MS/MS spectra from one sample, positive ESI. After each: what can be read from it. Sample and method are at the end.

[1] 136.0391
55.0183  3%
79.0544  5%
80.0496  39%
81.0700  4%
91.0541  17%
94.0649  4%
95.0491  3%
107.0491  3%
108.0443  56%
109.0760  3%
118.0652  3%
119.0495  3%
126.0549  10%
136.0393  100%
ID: Tentatively 5-Aminosalicylic acid, Nc1ccc(O)c(C(=O)O)c1 (C7H7NO3, [M+H-H2O]+). RT 0.7 min.
Candidates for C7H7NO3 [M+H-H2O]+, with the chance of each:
- 5-Aminosalicylic acid, Nc1ccc(O)c(C(=O)O)c1: 64%
- 3-Hydroxyanthranilic acid, Nc1c(O)cccc1C(=O)O: 6%
- 3-aminosalicylic acid, Nc1cccc(C(=O)O)c1O: 4%
- other: 26%
Assigned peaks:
- m/z 55.0183 C3H3O+
- m/z 80.0496 C5H6N+
- m/z 108.0443 C6H6NO+
- m/z 136.0393 precursor

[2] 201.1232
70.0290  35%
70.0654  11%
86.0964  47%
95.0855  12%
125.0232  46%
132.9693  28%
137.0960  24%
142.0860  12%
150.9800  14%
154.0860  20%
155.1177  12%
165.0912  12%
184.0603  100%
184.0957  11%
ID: Tentative composition C9H17N2O3+. RT 0.7 min.

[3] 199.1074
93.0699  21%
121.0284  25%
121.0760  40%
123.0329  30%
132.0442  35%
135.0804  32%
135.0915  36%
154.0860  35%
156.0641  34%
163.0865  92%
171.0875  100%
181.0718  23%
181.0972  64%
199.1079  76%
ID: Likely formula C9H14N2O3 ([M+H]+, ion C9H15N2O3+). RT 0.7 min.
Candidates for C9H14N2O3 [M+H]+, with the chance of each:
- 2-Methyl-3-(2',3',4'-trihydroxybutyl)pyrazine, Cc1nccnc1CC(O)C(O)CO: 13%
- other: 87%
Assigned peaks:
- m/z 93.0699 C7H9+
- m/z 121.0284 C7H5O2+
- m/z 121.0760 C7H9N2+
- m/z 132.0442 C8H6NO+
- m/z 135.0915 C8H11N2+
- m/z 154.0860 C8H12NO2+
- m/z 163.0865 C9H11N2O+
- m/z 181.0972 C9H13N2O2+
- m/z 199.1079 precursor

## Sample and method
Species: Homo sapiens
Acquired on: Q Exactive
Sample metadata: material: urine; clinical group: type 1 diabetes, overweight; method: C18 RP-UHPLC, positive mode, Q Exactive
Dataset: IIN - Seed Urine Data
